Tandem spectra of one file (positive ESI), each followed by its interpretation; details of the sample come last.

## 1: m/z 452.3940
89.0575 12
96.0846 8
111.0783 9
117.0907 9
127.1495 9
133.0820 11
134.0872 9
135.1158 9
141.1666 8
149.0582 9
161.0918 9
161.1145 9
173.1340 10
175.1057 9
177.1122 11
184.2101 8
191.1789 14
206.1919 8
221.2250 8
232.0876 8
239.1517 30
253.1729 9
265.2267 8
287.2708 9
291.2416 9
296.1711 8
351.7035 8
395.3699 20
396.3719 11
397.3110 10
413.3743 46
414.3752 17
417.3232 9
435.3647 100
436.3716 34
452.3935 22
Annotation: Ion formula probably C24H54NO6+. This scan alone may not settle the call. Eluted at 450 s.

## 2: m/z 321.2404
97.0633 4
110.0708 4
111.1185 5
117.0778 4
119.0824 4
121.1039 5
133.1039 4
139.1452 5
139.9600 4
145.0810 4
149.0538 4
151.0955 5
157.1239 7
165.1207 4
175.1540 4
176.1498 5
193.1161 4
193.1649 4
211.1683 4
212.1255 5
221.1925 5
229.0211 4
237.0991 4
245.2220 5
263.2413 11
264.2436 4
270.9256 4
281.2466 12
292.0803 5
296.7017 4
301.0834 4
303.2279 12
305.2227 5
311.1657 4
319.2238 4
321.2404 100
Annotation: Ion formula probably C18H34NaO3+. Eluted at 377 s.

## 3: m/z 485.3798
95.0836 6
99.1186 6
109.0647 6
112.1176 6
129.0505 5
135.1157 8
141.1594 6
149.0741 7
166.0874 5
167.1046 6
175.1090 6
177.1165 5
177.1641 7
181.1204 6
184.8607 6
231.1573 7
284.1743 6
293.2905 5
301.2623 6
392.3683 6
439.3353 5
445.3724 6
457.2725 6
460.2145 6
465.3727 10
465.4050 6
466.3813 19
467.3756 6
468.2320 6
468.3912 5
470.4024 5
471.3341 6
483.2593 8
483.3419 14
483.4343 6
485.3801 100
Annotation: Precursor loses HF to 465.3727, C2H6O to 439.3353. No confident formula. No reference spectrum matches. Eluted at 487 s.

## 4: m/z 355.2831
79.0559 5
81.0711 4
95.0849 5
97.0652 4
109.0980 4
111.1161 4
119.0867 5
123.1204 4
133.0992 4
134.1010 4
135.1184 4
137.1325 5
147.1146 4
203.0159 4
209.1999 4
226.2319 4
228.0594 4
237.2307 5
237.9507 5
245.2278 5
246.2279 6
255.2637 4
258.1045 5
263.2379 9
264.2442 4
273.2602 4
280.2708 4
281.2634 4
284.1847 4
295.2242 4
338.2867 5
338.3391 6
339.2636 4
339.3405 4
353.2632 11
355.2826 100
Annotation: Ion formula probably C21H39O4+. This scan alone may not settle the call. Eluted at 433 s.

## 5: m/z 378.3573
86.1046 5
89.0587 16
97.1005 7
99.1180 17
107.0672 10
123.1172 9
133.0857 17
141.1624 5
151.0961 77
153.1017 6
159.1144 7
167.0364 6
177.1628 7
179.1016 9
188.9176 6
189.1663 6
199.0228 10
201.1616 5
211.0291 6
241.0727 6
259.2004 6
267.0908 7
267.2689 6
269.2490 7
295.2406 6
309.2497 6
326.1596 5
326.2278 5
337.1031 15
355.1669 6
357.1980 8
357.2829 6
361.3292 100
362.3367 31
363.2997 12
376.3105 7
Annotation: Precursor loses NH3 to 361.3292. Low-mass fragments fit 123.1172 C9H15+, 97.1005 C7H13+, 89.0587 C4H9O2+. Often a marker: 89.0587 (polyethylene glycol unit); isomers are possible. No confident formula. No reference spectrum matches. Eluted at 470 s.

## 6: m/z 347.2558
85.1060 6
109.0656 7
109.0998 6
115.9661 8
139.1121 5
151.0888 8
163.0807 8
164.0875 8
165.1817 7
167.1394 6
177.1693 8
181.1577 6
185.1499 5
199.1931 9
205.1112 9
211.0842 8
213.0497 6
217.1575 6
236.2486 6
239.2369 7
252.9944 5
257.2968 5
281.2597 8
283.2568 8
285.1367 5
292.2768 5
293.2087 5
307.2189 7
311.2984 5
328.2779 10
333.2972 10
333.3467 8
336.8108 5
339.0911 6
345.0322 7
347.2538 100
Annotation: Ion formula probably C20H36NaO3+. This ion alone may not settle the call. Eluted at 460 s.

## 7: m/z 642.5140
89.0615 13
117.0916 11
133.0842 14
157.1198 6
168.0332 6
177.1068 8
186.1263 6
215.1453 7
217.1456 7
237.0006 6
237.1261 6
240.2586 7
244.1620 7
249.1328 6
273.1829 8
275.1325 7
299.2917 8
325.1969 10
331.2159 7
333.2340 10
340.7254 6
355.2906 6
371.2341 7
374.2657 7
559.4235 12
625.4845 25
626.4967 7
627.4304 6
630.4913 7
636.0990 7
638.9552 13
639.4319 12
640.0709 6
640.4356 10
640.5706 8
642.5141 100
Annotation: Precursor loses NH3 to 625.4845. Low-mass fragments fit 117.0916 C6H13O2+. No confident formula. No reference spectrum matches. Eluted at 466 s.

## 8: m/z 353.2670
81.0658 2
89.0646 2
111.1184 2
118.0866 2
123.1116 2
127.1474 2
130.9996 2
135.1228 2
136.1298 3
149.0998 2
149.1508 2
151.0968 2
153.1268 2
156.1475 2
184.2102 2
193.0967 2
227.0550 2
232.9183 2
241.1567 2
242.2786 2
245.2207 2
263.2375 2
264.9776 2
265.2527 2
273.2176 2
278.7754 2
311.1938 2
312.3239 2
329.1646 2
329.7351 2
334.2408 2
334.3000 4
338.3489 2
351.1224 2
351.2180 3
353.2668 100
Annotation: The ion is C19H38NaO4+. This ion alone may not settle the call. Eluted at 438 s.

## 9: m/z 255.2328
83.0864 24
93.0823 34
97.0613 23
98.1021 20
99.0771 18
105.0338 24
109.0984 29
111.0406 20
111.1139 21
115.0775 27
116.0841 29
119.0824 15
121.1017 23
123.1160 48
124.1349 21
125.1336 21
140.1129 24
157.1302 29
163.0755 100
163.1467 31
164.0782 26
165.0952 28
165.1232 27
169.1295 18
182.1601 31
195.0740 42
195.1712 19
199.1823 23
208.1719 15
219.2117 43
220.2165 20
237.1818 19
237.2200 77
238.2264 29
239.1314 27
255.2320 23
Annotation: The ion is C16H31O2+. Some main peaks are unassigned, so the spectrum may be mixed. Eluted at 377 s.

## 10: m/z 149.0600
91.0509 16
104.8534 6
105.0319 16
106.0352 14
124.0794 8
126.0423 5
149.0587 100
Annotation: Likely formula C9H8O2 ([M+H]+, ion C9H9O2+). Eluted at 487 s.

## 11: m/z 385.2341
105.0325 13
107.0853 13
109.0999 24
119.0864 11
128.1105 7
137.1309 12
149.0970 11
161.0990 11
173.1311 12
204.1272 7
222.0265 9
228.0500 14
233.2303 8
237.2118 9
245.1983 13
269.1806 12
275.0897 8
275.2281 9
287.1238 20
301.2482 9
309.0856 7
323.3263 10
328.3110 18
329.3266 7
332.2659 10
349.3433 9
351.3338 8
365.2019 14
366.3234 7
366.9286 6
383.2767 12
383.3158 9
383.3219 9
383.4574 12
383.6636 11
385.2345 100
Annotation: Low-mass fragments fit 149.0970 C10H13O+, 119.0864 C9H11+, 107.0853 C8H11+. No confident formula. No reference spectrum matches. Eluted at 478 s.

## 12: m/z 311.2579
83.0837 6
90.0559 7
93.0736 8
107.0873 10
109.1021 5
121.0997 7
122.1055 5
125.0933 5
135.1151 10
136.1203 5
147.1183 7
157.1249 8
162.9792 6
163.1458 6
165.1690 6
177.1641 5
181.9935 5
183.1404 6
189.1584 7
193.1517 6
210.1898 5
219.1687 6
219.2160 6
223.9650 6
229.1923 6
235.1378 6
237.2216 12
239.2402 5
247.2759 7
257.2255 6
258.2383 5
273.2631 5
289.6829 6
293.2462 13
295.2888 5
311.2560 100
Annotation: The ion is C19H35O3+. Eluted at 413 s.

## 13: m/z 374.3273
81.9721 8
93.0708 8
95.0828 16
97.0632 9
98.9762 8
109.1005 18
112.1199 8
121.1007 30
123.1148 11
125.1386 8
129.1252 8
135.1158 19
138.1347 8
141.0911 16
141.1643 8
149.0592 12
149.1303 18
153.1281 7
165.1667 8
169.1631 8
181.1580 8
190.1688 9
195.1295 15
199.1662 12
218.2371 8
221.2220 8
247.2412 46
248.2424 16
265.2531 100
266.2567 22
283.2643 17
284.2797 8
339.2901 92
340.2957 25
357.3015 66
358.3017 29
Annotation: Likely the lipid MG 18:1 (C21H40O4, [M+NH4]+). Eluted at 448 s.
Assigned peaks: 93.0708 C7H9+; 109.1005 C8H13+; 121.1007 C9H13+; 135.1158 C10H15+; 141.0911 C8H13O2+; 141.1643 C10H21+; 153.1281 C10H17O+; 181.1580 C12H21O+; 247.2412 C18H31+; 265.2531 C18H33O+; 283.2643 C18H35O2+ (C3H9NO2 lost); 339.2901 C21H39O3+ (H2O + NH3 lost); 357.3015 C21H41O4+ (NH3 lost)

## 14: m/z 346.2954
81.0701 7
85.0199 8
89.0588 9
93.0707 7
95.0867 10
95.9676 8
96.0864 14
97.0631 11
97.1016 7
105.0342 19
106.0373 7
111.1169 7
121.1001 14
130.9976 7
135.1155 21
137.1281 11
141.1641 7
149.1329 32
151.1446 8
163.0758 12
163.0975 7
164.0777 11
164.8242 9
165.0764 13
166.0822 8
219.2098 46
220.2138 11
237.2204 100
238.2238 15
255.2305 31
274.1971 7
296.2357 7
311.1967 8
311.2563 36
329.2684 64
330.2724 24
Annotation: Ion formula probably C19H40NO4+. Eluted at 413 s.
Assigned peaks: 81.0701 C6H9+; 93.0707 C7H9+; 97.1016 C7H13+; 105.0342 C7H5O+; 111.1169 C8H15+; 141.1641 C10H21+; 149.1329 C11H17+; 163.0975 C7H15O4+; 219.2098 C16H27+; 237.2204 C16H29O+; 255.2305 C16H31O2+ (C3H9NO2 lost); 311.2563 C19H35O3+ (H2O + NH3 lost); 329.2684 C19H37O4+ (NH3 lost)

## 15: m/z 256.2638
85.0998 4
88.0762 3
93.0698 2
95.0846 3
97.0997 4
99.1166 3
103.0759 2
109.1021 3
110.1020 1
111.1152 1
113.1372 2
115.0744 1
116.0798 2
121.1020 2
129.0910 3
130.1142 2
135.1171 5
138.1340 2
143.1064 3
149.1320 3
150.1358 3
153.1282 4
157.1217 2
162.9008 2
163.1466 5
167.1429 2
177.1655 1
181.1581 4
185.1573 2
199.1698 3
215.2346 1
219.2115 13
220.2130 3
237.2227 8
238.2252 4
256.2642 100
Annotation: Ion formula probably C16H34NO+. Eluted at 432 s.

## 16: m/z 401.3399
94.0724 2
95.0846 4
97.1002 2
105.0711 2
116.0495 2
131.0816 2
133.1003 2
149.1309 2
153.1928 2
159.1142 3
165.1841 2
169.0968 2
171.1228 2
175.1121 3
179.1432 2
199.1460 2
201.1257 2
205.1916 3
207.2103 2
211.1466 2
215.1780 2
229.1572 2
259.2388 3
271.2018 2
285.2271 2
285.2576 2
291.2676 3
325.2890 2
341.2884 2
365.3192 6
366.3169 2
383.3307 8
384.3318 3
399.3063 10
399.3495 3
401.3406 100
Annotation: Ion formula probably C27H45O2+. This scan alone may not settle the call. Eluted at 494 s.

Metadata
Source: Homo sapiens
Acquired on: maXis
Preparation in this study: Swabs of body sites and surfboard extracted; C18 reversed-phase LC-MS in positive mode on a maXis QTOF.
Sample: material: skin swab: Chest; method: C18 reversed phase, positive mode, maXis
Data set: Surferbiome Ireland
MassIVE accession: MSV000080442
